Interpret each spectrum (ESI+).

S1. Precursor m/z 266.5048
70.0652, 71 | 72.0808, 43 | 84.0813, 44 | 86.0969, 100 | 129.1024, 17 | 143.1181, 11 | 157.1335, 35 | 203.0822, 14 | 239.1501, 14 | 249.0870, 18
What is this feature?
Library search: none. Formula: undetermined. The spectrum may be mixed. Retention 3.6 min. Collision energy 30.

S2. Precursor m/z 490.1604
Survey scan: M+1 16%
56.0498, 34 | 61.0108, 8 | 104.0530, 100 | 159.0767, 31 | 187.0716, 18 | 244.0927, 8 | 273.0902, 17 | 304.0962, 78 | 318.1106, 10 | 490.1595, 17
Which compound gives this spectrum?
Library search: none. Formula: undetermined. Fragments with one fitting formula: 159.0767 C6H11N2O3+, 56.0498 C3H6N+. Retention 3.7 min. Collision energy 30.

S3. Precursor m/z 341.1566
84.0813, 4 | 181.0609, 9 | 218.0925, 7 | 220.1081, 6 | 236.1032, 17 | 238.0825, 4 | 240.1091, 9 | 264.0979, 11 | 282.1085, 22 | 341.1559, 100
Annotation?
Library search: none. Formula: undetermined. Fragments with one fitting formula: 84.0813 C5H10N+. Possible markers: 84.0813 (lysine or pipecolate immonium). Retention 3.6 min. Collision energy 30.

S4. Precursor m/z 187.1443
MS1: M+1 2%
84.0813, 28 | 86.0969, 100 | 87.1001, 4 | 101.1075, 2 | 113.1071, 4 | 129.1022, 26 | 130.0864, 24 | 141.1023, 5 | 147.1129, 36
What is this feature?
Likely formula C9H18N2O2 ([M+H]+, ion C9H19N2O2+). Retention 3.6 min. Collision energy 30.
Peaks:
- 84.0813 C5H10N+ loss of C4H9NO2
- 86.0969 C5H12N+ loss of C4H7NO2
- 113.1071 C6H13N2+ loss of C3H6O2
- 129.1022 C6H13N2O+ loss of C3H6O
- 130.0864 C6H12NO2+ loss of C3H7N
- 141.1023 C7H13N2O+ loss of C2H6O
- 147.1129 C6H15N2O2+ loss of C3H4

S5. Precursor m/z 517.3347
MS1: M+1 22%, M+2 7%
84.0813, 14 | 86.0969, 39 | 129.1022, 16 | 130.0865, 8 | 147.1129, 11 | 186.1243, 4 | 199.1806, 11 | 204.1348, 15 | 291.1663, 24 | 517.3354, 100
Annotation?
Likely formula C23H44N6O7 ([M+H]+, ion C23H45N6O7+). Class: Polypeptides. Retention 3.6 min. Collision energy 30.
Peaks:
- 84.0813 C5H10N+
- 86.0969 C5H12N+
- 129.1022 C6H13N2O+
- 130.0865 C6H12NO2+
- 147.1129 C6H15N2O2+
- 186.1243 C8H16N3O2+
- 199.1806 C11H23N2O+
- 204.1348 C8H18N3O3+
- 291.1663 C11H23N4O5+
- 517.3354 precursor

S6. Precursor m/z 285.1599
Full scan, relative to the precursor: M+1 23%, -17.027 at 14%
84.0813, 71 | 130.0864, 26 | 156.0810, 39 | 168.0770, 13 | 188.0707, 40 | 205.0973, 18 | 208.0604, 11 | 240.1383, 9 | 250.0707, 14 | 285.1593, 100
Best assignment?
Tentative composition C17H21N2O2+. This spectrum alone may not be enough to confirm it. Retention 3.7 min. Collision energy 30.
Peaks:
- 84.0813 C5H10N+
- 130.0864 C6H12NO2+ loss of C11H9N
- 156.0810 C11H10N+ loss of C6H11NO2
- 188.0707 C11H10NO2+ loss of C6H11N
- 205.0973 C11H13N2O2+ loss of C6H8
- 240.1383 C16H18NO+ loss of CH3NO
- 285.1593 precursor

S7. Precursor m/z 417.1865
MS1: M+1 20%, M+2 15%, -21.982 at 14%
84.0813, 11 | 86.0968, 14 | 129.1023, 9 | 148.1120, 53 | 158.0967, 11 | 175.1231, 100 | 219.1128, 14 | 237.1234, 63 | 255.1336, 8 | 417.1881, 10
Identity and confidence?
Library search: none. Ranked ion formulas (unconfirmed): C18H29N2O9+ (95% of fragment height). The first would be C18H28N2O9 as [M+H]+. Under C18H29N2O9+: peaks explained: 255.1336 C12H19N2O4+, 237.1234 C12H17N2O3+, 219.1128 C12H15N2O2+, 175.1231 C11H15N2+, 158.0967 C11H12N+, 148.1120 C10H14N+, 129.1023 C6H13N2O+, 86.0968 C5H12N+, 84.0813 C5H10N+. Precursor loses C6H12O6 to 237.1234. Retention 3.6 min. Collision energy 30.

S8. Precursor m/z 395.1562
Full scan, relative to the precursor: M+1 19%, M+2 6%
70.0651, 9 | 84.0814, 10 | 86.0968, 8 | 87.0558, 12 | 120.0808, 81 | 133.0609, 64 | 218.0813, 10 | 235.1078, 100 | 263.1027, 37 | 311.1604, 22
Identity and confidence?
Tentatively Asp-Phe-Asn, NC(=O)CC(NC(=O)C(Cc1ccccc1)NC(=O)C(N)CC(=O)O)C(=O)O or a related isomer (C17H22N4O7, [M+H]+). Class: Polypeptides. Retention 3.7 min. Collision energy 30.
Possible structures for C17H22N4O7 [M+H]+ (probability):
- 51% Asp-Phe-Asn, NC(=O)CC(NC(=O)C(Cc1ccccc1)NC(=O)C(N)CC(=O)O)C(=O)O
- 49% none of these
Peaks:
- 70.0651 C4H8N+
- 84.0814 C5H10N+
- 86.0968 C5H12N+
- 87.0558 C3H7N2O+
- 120.0808 C8H10N+
- 133.0609 C4H9N2O3+
- 218.0813 C12H12NO3+ loss of C5H11N3O4
- 235.1078 C12H15N2O3+ loss of C5H8N2O4
- 263.1027 C13H15N2O4+ loss of C4H8N2O3
- 311.1604 C15H23N2O5+ loss of C2N2O2

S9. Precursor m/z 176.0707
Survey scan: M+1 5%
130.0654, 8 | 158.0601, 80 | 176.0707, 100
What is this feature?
Likely formula C10H9NO2 ([M+H]+, ion C10H10NO2+). Retention 3.6 min. Collision energy 30.
Peaks:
- 130.0654 C9H8N+ loss of CH2O2
- 158.0601 C10H8NO+ loss of H2O
- 176.0707 precursor

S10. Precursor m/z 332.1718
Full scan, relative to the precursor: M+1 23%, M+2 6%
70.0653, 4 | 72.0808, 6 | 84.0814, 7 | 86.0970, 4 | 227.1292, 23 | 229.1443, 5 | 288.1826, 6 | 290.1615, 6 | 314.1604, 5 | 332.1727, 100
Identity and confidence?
Tentative composition C16H22N5O3+. Retention 3.6 min. Collision energy 30.
Peaks:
- 70.0653 C4H8N+
- 72.0808 C4H10N+
- 84.0814 C5H10N+
- 86.0970 C5H12N+
- 227.1292 C13H15N4+ loss of C3H7NO3
- 229.1443 C13H17N4+ loss of C3H5NO3
- 288.1826 C15H22N5O+ loss of CO2
- 290.1615 C14H20N5O2+ loss of C2H2O
- 314.1604 C16H20N5O2+ loss of H2O
- 332.1727 precursor

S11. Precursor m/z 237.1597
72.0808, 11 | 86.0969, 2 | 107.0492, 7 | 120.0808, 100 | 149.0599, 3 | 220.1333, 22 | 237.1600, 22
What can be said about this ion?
[M+H]+ of C13H20N2O2; best candidate, uncertain: N-(4-aminobutyl)-3-(4-hydroxyphenyl)propanimidic acid, NCCCCNC(=O)CCc1ccc(O)cc1. The spectrum may be mixed. Retention 3.7 min. Collision energy 30.
Possible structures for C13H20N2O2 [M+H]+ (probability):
- 63% N-(4-aminobutyl)-3-(4-hydroxyphenyl)propanimidic acid, NCCCCNC(=O)CCc1ccc(O)cc1
- 3% N-(4-aminobutyl)-3-(2-hydroxyphenyl)propanamide, NCCCCNC(=O)CCc1ccccc1O
- 34% none of these
Peaks:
- 72.0808 C4H10N+ loss of C9H11NO2
- 107.0492 C7H7O+ loss of C6H14N2O
- 120.0808 C8H10N+ loss of C5H11NO2
- 220.1333 C13H18NO2+ loss of NH3
- 237.1600 precursor

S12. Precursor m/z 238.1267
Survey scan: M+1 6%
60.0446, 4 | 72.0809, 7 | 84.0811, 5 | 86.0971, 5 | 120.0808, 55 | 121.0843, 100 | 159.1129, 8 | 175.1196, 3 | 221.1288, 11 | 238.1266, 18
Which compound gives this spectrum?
Composition C12H17N2O3+; not identified further. The selected precursor is its M+1 isotope peak. Retention 3.7 min. Collision energy 30.

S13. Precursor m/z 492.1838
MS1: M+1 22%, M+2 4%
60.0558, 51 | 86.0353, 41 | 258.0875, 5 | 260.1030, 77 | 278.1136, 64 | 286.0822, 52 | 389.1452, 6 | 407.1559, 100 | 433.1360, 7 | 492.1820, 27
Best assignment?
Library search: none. Formula: undetermined. Retention 3.6 min. Collision energy 30.

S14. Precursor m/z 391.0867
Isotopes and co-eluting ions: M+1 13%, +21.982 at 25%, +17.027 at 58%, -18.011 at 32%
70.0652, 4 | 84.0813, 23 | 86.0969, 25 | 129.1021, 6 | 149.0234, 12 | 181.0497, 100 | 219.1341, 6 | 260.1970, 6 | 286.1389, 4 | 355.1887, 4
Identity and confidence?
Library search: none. Formula: undetermined. Fragments with one fitting formula: 129.1021 C6H13N2O+, 86.0969 C5H12N+, 84.0813 C5H10N+. Possible markers: 86.0969 (leucine or isoleucine immonium), 84.0813 (lysine or pipecolate immonium). Retention 3.7 min. Collision energy 30.

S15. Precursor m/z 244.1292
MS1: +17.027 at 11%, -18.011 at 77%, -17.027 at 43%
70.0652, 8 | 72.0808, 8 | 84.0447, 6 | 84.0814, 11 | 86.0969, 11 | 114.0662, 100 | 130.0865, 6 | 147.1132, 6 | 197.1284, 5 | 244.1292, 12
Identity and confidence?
Tentative composition C10H18N3O4+. This spectrum alone may not be enough to confirm it. Retention 3.7 min. Collision energy 30.
Peaks:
- 70.0652 C4H8N+ loss of C6H10N2O4
- 72.0808 C4H10N+ loss of C6H8N2O4
- 84.0447 C4H6NO+ loss of C6H12N2O3
- 84.0814 C5H10N+ loss of C5H8N2O4
- 86.0969 C5H12N+ loss of C5H6N2O4
- 114.0662 C4H8N3O+ loss of C6H10O3
- 130.0865 C6H12NO2+ loss of C4H6N2O2
- 147.1132 C6H15N2O2+ loss of C4H3NO2
- 244.1292 precursor

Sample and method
MS platform: Thermo Q Exactive Orbitrap
Preparation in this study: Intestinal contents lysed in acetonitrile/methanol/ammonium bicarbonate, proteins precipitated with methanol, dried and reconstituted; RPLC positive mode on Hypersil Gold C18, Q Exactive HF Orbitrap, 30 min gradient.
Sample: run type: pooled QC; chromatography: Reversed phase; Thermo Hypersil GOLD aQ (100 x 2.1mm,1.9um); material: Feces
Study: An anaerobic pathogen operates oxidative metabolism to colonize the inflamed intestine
